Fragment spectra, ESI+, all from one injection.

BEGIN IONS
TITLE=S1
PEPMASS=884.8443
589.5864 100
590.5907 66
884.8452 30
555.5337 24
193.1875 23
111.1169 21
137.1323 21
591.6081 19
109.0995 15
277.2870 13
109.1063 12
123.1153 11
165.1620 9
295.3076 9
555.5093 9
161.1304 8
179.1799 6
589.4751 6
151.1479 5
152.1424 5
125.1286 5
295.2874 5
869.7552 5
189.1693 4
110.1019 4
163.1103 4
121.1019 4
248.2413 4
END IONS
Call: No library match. No confident formula. By mass alone: 151.1479 C11H19+, 137.1323 C10H17+, 111.1169 C8H15+. RT = 10.2 min Collision energy 20.

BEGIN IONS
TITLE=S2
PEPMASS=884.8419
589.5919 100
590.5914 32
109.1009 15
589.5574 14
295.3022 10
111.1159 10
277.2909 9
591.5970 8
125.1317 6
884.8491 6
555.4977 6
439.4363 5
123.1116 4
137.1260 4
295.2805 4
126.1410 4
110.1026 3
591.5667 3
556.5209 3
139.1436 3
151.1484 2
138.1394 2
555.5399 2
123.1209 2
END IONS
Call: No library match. No confident formula. By mass alone: 125.1317 C9H17+, 111.1159 C8H15+, 109.1009 C8H13+. RT = 10.2 min Collision energy 20.

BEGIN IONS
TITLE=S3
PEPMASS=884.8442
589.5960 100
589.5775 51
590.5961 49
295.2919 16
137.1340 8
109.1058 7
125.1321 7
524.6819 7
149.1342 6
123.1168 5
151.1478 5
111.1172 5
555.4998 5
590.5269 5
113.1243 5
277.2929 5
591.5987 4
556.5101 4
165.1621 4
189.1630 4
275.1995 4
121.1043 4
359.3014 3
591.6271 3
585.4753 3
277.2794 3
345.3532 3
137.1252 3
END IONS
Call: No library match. No confident formula. By mass alone: 151.1478 C11H19+, 125.1321 C9H17+, 123.1168 C9H15+, 111.1172 C8H15+. RT = 10.2 min Collision energy 20.

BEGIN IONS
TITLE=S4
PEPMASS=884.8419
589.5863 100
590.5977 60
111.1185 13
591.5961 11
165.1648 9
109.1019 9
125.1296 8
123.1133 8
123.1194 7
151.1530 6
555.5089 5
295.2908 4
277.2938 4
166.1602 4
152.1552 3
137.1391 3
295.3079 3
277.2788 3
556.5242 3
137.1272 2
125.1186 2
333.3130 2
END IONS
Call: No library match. No confident formula. By mass alone: 165.1648 C12H21+, 109.1019 C8H13+. RT = 10.2 min Collision energy 20.

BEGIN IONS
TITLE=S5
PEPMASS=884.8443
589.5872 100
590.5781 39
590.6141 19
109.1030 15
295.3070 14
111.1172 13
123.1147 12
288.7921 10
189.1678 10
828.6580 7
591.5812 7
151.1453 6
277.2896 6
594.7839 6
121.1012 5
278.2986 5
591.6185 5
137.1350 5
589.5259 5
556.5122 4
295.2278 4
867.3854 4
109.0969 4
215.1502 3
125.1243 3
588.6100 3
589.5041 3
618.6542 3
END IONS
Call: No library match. No confident formula. By mass alone: 111.1172 C8H15+. RT = 10.2 min Collision energy 20.

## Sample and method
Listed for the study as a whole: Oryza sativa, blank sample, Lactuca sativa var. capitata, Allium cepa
MS platform: Waters Xevo G2 Q-Tof
Sample metadata: organism: Valerianella locusta; tissue: leaf, stem; growth med: soil (promix and vermiculite)
Project: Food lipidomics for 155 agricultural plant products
